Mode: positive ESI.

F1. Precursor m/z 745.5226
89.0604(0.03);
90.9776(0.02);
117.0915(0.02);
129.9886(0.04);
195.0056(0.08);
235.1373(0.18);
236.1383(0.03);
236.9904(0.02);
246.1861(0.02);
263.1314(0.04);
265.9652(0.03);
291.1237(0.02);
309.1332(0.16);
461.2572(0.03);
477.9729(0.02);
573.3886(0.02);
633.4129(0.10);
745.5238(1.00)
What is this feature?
Low-mass fragments fit 117.0915 C6H13O2+, 89.0604 C4H9O2+. Commonly read as 89.0604 (polyethylene glycol unit), though other structures fit. No formula scored well. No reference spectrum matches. Retention time: 6.9 min.

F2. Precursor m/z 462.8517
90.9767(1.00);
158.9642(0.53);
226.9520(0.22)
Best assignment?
Likely salt cluster ion: C4H8O10Cl2Na6K+. Estimated probability 0.87. Retention time: 6.6 min.

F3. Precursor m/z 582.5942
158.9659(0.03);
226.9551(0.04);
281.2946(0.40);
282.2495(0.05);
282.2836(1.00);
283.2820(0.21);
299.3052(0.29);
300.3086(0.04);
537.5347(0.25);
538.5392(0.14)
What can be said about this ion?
Best ion formula, uncertain: C36H76N3O2+. Much of the strong signal is not assigned to this ion. Retention time: 7.0 min.

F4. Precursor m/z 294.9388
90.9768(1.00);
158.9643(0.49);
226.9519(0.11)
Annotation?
Likely inorganic or metal-containing ion. Estimated probability 0.80. Retention time: 6.7 min.

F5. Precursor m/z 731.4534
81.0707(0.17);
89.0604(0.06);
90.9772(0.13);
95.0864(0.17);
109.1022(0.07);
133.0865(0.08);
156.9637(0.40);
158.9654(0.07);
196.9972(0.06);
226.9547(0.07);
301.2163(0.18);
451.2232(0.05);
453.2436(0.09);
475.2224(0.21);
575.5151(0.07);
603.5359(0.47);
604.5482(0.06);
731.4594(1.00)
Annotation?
Low-mass fragments fit 133.0865 C6H13O3+, 89.0604 C4H9O2+. Commonly read as 133.0865 (polyethylene glycol unit), though other structures fit. No formula scored well. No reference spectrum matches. Retention time: 6.9 min.

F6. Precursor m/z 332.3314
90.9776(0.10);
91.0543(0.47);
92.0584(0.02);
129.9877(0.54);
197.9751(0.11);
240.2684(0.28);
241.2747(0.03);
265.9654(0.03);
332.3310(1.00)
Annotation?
[M]+ of C23H42N; probably Benzyl-dimethyl-tetradecylammonium, CCCCCCCCCCCCCC[N+](C)(C)Cc1ccccc1 or a near isomer. Retention time: 6.9 min.

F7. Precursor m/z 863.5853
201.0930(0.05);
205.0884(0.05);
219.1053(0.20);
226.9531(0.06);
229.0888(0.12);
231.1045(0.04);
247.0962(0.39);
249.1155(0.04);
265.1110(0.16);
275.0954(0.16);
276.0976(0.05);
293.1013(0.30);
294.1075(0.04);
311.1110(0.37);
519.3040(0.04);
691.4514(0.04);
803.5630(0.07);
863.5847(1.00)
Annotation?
Losses from the precursor: C2H4O2 to 803.5630. No formula scored well. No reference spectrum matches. Retention time: 7.0 min.

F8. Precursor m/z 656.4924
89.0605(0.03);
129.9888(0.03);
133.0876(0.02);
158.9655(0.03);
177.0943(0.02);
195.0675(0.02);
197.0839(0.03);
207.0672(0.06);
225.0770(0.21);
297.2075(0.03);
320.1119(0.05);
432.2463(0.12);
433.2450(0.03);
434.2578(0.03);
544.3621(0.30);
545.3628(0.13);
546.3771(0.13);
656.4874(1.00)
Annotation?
Low-mass fragments fit 89.0605 C4H9O2+. No formula scored well. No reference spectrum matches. Retention time: 6.7 min.

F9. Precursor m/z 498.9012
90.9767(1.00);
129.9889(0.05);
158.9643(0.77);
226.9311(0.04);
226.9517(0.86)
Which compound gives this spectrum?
Likely salt cluster ion: C7H3O10F6Na6+. Estimated probability 0.96. Retention time: 6.9 min.

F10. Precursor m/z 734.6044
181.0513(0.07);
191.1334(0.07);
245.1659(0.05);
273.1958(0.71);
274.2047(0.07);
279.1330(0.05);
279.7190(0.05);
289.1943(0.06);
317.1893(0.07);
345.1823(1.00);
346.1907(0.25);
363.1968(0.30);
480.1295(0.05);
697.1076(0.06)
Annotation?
Formula candidates: C43H80N3O6+ (77% of fragment height). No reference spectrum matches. Retention time: 6.8 min.

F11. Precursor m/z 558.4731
95.0501(0.04) C6H7O+;
97.0658(0.05);
141.0547(0.19) C7H9O3+;
169.0497(1.00) C8H9O4+;
170.0530(0.12);
187.0602(0.32) C8H11O5+
Best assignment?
Likely formula C32H60O6 ([M+NH4]+, ion C32H64NO6+). Estimated probability 0.84. Retention time: 6.8 min.

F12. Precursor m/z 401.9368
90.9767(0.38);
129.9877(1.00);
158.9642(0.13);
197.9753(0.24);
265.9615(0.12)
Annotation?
Likely inorganic or metal-containing ion. Estimated probability 0.80. Retention time: 6.6 min.

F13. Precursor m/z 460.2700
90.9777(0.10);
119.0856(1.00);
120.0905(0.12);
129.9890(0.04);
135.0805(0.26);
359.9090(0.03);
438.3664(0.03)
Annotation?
Low-mass fragments fit 135.0805 C9H11O+, 119.0856 C9H11+. No formula scored well. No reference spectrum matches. Retention time: 6.8 min.

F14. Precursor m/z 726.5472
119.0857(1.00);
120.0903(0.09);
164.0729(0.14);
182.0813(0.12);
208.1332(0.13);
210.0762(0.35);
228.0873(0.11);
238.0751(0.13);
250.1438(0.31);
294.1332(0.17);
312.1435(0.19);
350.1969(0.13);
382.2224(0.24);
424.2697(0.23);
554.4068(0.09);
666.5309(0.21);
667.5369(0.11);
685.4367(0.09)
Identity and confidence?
Low-mass fragments fit 119.0857 C9H11+. No formula scored well. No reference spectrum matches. Retention time: 6.7 min.

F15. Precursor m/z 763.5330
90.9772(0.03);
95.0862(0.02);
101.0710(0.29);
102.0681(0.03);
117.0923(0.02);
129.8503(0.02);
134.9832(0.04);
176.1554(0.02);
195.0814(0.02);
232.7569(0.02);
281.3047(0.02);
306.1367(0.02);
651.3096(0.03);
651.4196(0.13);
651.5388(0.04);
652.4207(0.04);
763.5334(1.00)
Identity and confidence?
Best ion formula, uncertain: C40H77NO10P+. The selected precursor is its M+1 isotope peak. Retention time: 6.9 min.

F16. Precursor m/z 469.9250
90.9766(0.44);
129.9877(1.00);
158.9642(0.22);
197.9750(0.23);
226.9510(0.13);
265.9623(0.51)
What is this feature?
Likely inorganic or metal-containing ion. Estimated probability 0.80. Retention time: 7.0 min.

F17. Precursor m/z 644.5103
121.0649(0.04) C8H9O+;
139.0753(0.05) C8H11O2+;
149.0598(0.08) C9H9O2+;
167.0705(0.09) C9H11O3+;
177.0549(0.06) C10H9O3+;
185.0811(0.05) C9H13O4+;
195.0654(0.14) C10H11O4+;
211.0604(0.07) C10H11O5+;
212.0639(0.04);
213.0760(1.00) C10H13O5+;
214.0792(0.12);
231.0865(0.13) C10H15O6+;
343.2119(0.05) C18H31O6+
Annotation?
Likely formula C36H66O8 ([M+NH4]+, ion C36H70NO8+). Estimated probability 0.77. Retention time: 6.7 min.

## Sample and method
Source: Zea mays with Bacillus subtilis
Acquired on: Q-Exactive
Preparation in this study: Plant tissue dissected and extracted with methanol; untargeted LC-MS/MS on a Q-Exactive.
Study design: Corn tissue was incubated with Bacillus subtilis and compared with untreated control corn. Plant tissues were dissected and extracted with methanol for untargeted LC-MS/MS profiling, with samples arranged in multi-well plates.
Extract: methanol
Treatment: Bacillus subtilis inoculation
Material: corn plant tissue
Project: Corn-Bacillus Interaction V
Repository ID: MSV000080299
